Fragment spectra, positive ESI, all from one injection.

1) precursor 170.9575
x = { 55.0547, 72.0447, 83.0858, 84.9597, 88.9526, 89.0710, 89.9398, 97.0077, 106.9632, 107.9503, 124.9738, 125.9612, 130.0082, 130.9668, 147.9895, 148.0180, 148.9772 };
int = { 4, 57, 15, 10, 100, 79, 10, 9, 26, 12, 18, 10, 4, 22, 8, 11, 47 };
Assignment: No confident match or formula. Observed at 3.0 min.

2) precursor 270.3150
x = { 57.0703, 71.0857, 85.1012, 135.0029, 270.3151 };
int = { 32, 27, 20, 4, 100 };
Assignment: Not annotated. Observed at 6.9 min.

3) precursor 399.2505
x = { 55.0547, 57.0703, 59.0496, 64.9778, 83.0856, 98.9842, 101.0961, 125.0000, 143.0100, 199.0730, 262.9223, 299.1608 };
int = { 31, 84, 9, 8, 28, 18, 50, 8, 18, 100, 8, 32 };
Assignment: Unassigned. Observed at 6.4 min.

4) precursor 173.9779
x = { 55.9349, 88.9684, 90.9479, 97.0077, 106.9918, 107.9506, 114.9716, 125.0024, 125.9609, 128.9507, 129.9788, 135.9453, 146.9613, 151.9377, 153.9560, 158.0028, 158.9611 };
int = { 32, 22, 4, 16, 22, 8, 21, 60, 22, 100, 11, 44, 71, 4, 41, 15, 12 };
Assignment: Reads as inorganic or metal-containing ion. Observed at 12.4 min.

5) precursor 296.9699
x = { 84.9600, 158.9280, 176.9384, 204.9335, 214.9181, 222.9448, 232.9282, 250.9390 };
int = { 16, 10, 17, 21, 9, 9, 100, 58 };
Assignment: Reads as inorganic or metal-containing ion. Observed at 5.3 min.

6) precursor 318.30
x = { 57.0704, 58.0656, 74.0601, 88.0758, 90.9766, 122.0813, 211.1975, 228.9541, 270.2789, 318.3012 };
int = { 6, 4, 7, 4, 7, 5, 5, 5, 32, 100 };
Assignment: No annotation. Observed at 5.7 min.

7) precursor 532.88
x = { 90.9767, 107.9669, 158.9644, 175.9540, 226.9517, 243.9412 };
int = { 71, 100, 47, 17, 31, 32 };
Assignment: Reads as inorganic or metal-containing ion. Observed at 11.8 min.

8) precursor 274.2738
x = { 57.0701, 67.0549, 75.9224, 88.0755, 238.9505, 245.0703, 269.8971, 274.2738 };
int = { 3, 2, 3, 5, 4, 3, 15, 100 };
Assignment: Not annotated. Observed at 11.9 min.

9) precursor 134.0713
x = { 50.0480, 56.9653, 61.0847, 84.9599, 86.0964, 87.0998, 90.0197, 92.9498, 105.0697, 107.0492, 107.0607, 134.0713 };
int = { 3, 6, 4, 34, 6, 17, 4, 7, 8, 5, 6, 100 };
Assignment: Not annotated. Observed at 3.5 min.

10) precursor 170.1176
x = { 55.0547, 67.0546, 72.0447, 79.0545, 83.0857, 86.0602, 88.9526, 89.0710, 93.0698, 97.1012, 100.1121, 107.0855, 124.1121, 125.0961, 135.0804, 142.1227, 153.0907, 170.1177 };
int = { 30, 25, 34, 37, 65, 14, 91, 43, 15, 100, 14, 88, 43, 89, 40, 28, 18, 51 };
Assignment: Unknown. Observed at 2.5 min.

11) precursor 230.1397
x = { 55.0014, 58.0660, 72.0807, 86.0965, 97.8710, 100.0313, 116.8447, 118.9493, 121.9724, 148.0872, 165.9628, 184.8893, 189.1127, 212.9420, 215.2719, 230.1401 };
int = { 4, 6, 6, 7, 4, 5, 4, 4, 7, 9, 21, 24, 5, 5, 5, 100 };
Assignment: Unassigned. Observed at 7.5 min.

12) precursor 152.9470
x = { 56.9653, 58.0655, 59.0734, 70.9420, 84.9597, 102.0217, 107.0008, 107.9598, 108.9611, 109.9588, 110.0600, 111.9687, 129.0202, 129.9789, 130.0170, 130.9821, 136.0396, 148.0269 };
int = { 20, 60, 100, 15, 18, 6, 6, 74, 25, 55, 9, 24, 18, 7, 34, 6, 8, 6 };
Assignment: Not annotated. Observed at 0.3 min.

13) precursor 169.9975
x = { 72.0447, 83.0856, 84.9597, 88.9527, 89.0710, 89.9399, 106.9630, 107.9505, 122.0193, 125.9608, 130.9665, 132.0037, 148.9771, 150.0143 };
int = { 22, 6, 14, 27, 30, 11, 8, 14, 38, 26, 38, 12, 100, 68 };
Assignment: Reads as inorganic or metal-containing ion. Observed at 2.4 min.

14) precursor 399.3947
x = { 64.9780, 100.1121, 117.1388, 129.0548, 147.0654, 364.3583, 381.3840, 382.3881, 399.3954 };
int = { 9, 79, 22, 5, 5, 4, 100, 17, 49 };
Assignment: Not annotated. Observed at 5.4 min.

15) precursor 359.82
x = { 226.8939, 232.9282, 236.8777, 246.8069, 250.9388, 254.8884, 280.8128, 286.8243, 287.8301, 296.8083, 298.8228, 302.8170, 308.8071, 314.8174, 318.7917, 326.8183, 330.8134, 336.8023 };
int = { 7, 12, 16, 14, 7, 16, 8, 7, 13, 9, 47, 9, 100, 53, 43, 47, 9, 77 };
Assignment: Reads as inorganic or metal-containing ion. Observed at 12.0 min.

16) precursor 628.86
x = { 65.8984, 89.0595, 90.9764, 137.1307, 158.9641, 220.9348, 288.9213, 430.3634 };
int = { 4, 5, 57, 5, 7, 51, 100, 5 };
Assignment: Reads as inorganic or metal-containing ion. Observed at 6.6 min.

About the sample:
MS platform: Q Exactive
Run type: blank
Method: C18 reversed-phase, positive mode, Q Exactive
Study: SEED - Hyperbaric
Tags: stool
